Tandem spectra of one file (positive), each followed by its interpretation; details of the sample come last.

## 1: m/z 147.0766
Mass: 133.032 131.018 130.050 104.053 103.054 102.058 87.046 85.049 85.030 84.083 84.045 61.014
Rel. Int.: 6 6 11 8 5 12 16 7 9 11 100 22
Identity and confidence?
Likely Glutamine, NC(=O)CCC(N)C(=O)O (C5H10N2O3, [M+H]+). A better scan would help confirm this. Observed at 0.3 min.
Candidates for C5H10N2O3 [M+H]+, with the chance of each: 82% Glutamine, NC(=O)CCC(N)C(=O)O; 18% not listed
Annotated peaks: m/z 130.050 C5H8NO3+; m/z 84.045 C4H6NO+

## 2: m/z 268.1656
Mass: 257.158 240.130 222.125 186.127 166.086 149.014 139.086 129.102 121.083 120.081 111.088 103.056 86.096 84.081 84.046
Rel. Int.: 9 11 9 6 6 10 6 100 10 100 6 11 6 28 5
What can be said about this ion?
Ion formula probably C13H22N3O3+. May be an in-source fragment. Observed at 3.2 min.
Annotated peaks: m/z 166.086 C9H12NO2+; m/z 139.086 C7H11N2O+; m/z 129.102 C6H13N2O+; m/z 120.081 C8H10N+; m/z 86.096 C5H12N+; m/z 84.081 C5H10N+

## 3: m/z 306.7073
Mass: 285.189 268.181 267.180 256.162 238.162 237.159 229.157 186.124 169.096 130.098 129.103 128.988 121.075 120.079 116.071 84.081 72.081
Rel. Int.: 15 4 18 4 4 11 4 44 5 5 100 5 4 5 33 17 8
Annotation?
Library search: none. No confident formula. Low-mass fragments fit 84.081 C5H10N+, 72.081 C4H10N+. Often a marker: 84.081 (lysine or pipecolate immonium); isomers are possible. Observed at 3.2 min.

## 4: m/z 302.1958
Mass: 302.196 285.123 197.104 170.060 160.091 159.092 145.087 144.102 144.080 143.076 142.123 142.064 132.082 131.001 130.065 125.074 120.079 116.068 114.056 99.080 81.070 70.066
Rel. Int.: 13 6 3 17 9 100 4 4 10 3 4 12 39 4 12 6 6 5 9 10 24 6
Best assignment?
Ion formula probably C15H28NO5+. A better scan would help confirm this. Observed at 3.2 min.

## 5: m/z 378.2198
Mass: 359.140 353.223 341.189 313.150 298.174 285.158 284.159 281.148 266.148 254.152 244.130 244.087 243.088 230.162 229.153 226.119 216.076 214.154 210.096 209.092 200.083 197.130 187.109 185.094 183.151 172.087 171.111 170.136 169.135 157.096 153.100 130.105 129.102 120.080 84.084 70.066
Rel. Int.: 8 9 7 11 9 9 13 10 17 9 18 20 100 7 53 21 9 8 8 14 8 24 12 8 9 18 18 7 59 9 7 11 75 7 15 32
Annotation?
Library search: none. No confident formula. Low-mass fragments fit 172.087 C10H10N3+, 169.135 C9H17N2O+, 129.102 C6H13N2O+, 120.080 C8H10N+. Observed at 3.3 min.

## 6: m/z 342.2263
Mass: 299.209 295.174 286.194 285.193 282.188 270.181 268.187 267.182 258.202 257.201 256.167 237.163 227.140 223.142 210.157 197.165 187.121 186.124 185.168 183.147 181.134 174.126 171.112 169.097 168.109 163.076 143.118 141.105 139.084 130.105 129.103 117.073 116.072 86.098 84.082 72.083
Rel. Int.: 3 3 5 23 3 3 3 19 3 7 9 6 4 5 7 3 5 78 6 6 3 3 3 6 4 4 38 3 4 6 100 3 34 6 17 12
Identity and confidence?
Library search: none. No confident formula. Low-mass fragments fit 143.118 C7H15N2O+, 129.103 C6H13N2O+. Observed at 3.4 min.

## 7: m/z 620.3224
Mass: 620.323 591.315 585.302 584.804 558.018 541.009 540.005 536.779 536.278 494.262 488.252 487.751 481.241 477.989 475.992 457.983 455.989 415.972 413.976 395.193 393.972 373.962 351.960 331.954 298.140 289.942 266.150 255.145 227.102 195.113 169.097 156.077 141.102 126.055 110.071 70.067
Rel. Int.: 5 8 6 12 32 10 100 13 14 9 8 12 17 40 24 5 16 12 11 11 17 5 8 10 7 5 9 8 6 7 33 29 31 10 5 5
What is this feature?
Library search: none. No confident formula. Low-mass fragments fit 156.077 C6H10N3O2+, 126.055 C6H8NO2+, 110.071 C5H8N3+. Observed at 3.4 min.

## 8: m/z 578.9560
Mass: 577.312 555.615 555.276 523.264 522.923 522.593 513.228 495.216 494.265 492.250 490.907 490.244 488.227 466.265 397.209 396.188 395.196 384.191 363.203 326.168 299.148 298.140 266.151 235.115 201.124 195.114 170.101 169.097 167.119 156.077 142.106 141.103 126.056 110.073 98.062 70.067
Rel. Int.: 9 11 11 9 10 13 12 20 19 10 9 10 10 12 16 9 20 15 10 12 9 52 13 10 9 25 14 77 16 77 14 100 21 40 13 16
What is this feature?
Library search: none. No confident formula. Low-mass fragments fit 141.103 C7H13N2O+, 126.056 C6H8NO2+. Observed at 3.5 min.

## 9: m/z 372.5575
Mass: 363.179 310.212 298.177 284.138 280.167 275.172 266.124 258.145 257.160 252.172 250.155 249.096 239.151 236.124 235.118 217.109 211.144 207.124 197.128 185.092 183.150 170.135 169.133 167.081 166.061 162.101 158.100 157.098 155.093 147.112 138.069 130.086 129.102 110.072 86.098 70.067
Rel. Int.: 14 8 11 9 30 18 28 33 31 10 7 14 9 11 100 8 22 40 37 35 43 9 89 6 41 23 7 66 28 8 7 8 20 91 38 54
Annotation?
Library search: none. No confident formula. Low-mass fragments fit 157.098 C7H13N2O2+, 130.086 C6H12NO2+. Observed at 3.5 min.

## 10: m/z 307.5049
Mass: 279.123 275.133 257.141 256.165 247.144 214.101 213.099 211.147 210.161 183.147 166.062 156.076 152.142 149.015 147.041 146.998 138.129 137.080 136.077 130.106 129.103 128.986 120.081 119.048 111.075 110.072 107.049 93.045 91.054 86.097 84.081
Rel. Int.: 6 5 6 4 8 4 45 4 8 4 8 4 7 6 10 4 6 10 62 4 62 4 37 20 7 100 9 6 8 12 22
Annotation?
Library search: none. No confident formula. Low-mass fragments fit 93.045 C5H5N2+, 91.054 C7H7+, 86.097 C5H12N+, 84.081 C5H10N+. Often a marker: 84.081 (lysine or pipecolate immonium); isomers are possible. Observed at 3.6 min.

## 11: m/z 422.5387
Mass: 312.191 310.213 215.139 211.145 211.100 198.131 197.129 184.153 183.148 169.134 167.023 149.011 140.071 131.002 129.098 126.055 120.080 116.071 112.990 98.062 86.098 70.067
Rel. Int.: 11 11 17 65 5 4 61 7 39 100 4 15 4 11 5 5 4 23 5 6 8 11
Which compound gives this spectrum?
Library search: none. No confident formula. Low-mass fragments fit 169.134 C9H17N2O+, 116.071 C5H10NO2+. Observed at 3.6 min.

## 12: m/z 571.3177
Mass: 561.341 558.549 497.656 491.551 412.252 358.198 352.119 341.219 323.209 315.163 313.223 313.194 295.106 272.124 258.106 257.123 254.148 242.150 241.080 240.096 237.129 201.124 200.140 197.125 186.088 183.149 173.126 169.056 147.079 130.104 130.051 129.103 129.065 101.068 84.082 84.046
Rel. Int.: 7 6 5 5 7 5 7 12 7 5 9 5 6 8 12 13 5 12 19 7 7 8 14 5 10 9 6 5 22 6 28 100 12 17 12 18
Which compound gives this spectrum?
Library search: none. No confident formula. Low-mass fragments fit 130.051 C5H8NO3+, 129.103 C6H13N2O+. Observed at 3.6 min.

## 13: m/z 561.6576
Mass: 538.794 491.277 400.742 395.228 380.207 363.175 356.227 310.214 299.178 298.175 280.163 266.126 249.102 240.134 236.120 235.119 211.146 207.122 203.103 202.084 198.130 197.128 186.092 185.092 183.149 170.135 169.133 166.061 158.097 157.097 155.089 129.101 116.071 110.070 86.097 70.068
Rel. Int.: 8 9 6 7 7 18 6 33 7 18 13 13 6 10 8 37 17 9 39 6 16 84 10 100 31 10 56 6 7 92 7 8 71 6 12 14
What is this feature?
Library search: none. No confident formula. Low-mass fragments fit 158.097 C11H12N+, 157.097 C7H13N2O2+, 116.071 C5H10NO2+, 86.097 C5H12N+. Observed at 3.7 min.

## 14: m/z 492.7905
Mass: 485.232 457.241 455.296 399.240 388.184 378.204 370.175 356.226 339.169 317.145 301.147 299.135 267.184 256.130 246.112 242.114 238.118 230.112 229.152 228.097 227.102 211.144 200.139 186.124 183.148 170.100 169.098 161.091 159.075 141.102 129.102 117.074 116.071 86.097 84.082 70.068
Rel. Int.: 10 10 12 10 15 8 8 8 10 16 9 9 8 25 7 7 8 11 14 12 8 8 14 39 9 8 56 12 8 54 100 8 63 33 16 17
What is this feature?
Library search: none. No confident formula. Low-mass fragments fit 169.098 C8H13N2O2+, 116.071 C5H10NO2+, 86.097 C5H12N+. Often a marker: 86.097 (leucine or isoleucine immonium); isomers are possible. Observed at 3.7 min.

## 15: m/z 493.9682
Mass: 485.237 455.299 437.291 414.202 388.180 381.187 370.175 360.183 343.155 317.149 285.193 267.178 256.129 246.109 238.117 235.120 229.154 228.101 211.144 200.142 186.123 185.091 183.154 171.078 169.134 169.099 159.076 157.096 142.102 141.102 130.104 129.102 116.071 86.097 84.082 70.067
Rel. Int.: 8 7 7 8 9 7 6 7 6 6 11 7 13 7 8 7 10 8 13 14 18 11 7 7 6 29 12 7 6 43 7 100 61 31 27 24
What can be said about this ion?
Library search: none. No confident formula. Low-mass fragments fit 116.071 C5H10NO2+. Observed at 3.7 min.

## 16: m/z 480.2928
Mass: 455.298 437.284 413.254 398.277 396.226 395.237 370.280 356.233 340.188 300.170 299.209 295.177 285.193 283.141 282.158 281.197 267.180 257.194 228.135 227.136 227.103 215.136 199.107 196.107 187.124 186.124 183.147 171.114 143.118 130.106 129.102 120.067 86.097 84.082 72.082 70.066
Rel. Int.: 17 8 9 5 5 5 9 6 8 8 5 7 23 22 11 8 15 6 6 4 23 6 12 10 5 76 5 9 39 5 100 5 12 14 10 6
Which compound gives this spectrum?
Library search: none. No confident formula. Low-mass fragments fit 143.118 C7H15N2O+, 129.102 C6H13N2O+, 86.097 C5H12N+, 84.082 C5H10N+, 70.066 C4H8N+. Observed at 3.8 min.

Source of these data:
Source given for the study: food metagenome
Instrument: maXis
Sample metadata: method: C18 reverse phase UHPLC, ESI positive, Bruker maXis impact HD; material: Chuck_roast_raw; setting: solid material, frozen; extract: ethanol-water (19:1)
Dataset: GFOP - Food - Beverage - Data set 1
Keywords: GFOP, Food, Beverage, FoodOmics, untargeted metabolomics
